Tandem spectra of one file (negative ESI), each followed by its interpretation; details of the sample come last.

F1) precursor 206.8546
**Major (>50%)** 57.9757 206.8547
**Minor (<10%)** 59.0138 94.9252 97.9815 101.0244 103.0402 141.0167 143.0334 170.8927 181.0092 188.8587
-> No confident match or formula.

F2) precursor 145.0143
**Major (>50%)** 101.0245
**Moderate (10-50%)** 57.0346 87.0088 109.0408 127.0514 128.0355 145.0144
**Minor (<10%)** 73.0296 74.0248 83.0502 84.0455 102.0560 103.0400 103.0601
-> Neutral losses: CO2 to 101.0245. Fragment formulas: 101.0245 C4H5O3-, 87.0088 C3H3O3-, 57.0346 C3H5O-. Likely Alpha-ketoglutaric acid, O=C(O)CCC(=O)C(=O)O (C5H6O5, [M-H]-). Confidence 0.71.
Candidates for C5H6O5 [M-H]-, with the chance of each: 0.71 Alpha-ketoglutaric acid, O=C(O)CCC(=O)C(=O)O; 0.09 3-hydroxypent-2-enedioic acid, O=C(O)C=C(O)CC(=O)O; 0.20 none of these

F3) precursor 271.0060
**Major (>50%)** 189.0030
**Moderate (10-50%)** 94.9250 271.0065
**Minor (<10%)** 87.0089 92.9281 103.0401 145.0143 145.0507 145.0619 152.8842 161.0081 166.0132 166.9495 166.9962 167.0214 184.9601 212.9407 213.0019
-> No annotation.

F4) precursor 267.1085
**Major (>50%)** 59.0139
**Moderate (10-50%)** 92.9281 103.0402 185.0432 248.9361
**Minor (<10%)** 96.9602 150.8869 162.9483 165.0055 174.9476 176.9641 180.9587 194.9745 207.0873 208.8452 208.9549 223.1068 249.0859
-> Fragment formulas: 103.0402 C4H7O3-, 59.0139 C2H3O2-. Likely formula C10H20O8 ([M-H]-, ion C10H19O8-). Confidence 0.73.

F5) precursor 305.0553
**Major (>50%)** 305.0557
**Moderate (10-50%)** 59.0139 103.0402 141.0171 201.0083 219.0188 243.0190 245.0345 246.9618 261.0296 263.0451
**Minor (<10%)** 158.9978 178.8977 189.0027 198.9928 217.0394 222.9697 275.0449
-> Neutral losses: C2H2O to 263.0451, C2H4O2 to 245.0345.

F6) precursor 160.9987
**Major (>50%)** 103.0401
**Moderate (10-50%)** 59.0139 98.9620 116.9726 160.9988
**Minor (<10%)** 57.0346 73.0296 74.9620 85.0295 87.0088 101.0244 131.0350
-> Unknown.

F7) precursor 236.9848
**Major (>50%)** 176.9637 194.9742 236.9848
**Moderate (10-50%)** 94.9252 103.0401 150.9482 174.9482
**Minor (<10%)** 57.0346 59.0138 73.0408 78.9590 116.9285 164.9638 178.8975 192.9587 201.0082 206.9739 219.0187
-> Reads as inorganic or metal-containing ion. Confidence 0.80.

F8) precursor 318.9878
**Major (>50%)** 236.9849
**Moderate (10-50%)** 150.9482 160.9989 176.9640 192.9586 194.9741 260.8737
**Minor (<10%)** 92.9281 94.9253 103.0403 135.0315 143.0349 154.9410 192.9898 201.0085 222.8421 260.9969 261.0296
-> Reads as inorganic or metal-containing ion. Confidence 0.80.

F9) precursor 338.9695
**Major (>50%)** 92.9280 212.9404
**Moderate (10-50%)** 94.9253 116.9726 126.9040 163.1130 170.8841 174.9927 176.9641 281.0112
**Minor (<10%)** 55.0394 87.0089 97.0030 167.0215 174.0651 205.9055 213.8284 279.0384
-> No confident match or formula.

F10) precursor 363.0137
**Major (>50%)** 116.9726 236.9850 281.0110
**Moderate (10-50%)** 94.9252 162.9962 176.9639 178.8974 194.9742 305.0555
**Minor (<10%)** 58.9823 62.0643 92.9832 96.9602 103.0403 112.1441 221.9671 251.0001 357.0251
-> Reads as inorganic or metal-containing ion. Confidence 0.65.

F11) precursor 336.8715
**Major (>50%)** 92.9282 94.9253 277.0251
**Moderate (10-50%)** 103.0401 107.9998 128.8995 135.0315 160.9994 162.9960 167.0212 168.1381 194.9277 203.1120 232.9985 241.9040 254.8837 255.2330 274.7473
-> Unassigned.

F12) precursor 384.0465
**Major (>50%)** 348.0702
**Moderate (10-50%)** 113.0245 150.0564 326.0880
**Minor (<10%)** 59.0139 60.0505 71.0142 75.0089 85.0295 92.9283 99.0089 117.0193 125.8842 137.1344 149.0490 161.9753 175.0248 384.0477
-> Neutral losses: HCl to 348.0702.

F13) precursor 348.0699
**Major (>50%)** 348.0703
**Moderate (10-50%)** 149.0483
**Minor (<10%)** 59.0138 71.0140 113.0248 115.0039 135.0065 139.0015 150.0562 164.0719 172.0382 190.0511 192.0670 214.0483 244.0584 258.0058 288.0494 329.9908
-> Neutral losses: C2H4O2 to 288.0494, C6H8O6 to 172.0382. Likely Acetaminophen glucuronide, CC(=O)Nc1ccc(OC2OC(C(=O)O)C(O)C(O)C2O)cc1 or a close isomer (C14H17NO8, [M+Na-2H]-). Class: Organooxygen compounds. This ion alone may not settle the call. Confidence 0.71.

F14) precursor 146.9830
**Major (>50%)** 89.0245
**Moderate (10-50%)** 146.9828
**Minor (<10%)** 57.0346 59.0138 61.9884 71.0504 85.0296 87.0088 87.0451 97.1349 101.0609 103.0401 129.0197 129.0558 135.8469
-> Not annotated.

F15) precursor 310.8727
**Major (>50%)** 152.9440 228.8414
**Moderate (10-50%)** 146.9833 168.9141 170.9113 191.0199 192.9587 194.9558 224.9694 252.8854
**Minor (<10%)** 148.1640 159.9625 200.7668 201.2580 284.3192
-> Reads as inorganic or metal-containing ion. Confidence 0.65.

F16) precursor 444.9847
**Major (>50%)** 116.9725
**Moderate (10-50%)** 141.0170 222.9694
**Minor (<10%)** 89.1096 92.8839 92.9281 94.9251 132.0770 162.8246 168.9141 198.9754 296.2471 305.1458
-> Reads as inorganic or metal-containing ion. Confidence 0.80.

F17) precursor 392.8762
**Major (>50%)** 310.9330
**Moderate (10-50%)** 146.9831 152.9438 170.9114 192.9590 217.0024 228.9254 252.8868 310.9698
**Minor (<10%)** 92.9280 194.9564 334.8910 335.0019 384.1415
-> Reads as inorganic or metal-containing ion. Confidence 0.65.

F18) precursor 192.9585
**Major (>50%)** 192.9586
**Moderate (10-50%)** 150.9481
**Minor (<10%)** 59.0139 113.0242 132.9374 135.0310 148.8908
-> Reads as inorganic or metal-containing ion. Confidence 0.80.

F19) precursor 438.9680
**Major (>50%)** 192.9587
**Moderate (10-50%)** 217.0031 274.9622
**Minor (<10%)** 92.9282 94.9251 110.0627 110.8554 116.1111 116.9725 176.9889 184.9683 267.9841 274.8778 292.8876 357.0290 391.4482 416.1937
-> Reads as inorganic or metal-containing ion. Confidence 0.80.

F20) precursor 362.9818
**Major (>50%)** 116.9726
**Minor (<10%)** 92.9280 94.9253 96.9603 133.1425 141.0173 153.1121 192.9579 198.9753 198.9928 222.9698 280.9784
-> Probably not a sample metabolite as such: salt cluster ion, C8H12O8ClNa4-. Confidence 0.97.

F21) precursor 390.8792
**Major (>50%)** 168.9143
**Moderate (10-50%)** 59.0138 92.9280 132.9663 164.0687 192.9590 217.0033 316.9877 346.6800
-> Reads as inorganic or metal-containing ion. Confidence 0.65.

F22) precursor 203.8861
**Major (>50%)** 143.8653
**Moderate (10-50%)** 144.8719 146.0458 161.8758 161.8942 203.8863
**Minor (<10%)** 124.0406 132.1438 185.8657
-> Reads as inorganic or metal-containing ion. Confidence 0.65.

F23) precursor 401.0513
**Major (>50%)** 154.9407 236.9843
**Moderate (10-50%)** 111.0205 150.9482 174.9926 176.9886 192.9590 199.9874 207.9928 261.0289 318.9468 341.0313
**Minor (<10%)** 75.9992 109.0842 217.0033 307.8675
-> Neutral losses: C2H4O2 to 341.0313.

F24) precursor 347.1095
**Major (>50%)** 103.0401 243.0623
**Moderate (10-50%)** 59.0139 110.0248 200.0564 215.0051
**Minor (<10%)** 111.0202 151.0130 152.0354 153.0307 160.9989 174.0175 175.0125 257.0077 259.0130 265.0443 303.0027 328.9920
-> No confident match or formula.

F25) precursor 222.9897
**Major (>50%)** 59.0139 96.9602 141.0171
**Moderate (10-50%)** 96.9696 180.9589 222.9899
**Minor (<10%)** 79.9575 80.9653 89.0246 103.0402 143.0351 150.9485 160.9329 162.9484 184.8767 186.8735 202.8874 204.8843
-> Not annotated.
